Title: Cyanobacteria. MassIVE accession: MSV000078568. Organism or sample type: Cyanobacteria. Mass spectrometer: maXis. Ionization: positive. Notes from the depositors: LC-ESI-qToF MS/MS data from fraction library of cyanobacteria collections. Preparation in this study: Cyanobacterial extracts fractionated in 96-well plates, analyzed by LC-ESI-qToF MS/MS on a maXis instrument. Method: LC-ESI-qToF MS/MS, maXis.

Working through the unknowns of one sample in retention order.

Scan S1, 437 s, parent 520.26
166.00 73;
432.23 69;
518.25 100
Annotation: Tentative composition C24H45Cl2NNaO5+. This ion alone may not settle the call.

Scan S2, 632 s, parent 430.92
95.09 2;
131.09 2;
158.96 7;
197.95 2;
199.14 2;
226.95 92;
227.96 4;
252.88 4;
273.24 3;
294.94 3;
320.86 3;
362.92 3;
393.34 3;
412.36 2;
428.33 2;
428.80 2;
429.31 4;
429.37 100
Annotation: Reads as inorganic or metal-containing ion. This scan alone may not settle the call.

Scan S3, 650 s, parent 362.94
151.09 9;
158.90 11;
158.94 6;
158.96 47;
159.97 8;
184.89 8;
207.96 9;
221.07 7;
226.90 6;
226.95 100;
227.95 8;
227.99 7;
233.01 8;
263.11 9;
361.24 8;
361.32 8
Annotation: Reads as inorganic or metal-containing ion.

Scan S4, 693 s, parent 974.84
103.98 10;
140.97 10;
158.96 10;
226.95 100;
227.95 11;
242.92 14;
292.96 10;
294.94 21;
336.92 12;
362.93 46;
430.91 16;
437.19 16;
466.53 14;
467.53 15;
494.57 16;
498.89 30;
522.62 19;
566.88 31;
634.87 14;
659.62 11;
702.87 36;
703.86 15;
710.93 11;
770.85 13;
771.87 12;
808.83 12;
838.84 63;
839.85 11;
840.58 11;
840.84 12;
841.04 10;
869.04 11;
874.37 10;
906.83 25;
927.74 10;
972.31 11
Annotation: Tentative composition C60H112NO8+.

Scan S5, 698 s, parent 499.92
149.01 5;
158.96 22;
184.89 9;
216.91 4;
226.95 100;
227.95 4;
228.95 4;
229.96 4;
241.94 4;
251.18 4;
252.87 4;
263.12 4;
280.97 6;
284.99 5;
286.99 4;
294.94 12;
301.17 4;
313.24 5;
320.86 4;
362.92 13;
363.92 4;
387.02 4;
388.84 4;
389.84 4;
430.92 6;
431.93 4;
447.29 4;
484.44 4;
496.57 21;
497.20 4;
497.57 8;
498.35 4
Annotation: Reads as inorganic or metal-containing ion. This scan alone may not settle the call.

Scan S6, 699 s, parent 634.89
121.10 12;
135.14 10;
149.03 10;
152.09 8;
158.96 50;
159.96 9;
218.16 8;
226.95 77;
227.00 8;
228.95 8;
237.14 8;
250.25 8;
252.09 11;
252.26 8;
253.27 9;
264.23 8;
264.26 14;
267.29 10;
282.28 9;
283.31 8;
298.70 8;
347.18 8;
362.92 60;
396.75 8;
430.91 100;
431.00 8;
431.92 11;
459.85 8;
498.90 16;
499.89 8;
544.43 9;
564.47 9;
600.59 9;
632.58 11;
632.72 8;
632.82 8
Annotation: Reads as inorganic or metal-containing ion. This scan alone may not settle the call.

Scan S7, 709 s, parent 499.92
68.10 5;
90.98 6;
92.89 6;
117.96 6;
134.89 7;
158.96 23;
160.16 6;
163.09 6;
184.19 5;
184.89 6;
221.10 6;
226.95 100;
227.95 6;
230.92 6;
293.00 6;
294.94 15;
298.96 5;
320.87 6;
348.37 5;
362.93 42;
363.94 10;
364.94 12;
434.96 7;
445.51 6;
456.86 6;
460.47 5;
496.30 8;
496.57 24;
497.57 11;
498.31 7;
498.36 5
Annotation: Reads as inorganic or metal-containing ion. This scan alone may not settle the call.

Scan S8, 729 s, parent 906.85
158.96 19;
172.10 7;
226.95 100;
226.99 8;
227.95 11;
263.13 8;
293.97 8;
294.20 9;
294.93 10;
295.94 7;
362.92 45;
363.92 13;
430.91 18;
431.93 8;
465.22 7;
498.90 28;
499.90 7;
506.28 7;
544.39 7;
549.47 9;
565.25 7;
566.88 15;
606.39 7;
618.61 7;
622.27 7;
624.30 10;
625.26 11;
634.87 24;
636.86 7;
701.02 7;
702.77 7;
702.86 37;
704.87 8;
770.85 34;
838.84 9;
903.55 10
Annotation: Tentative composition C57H112NO6+.
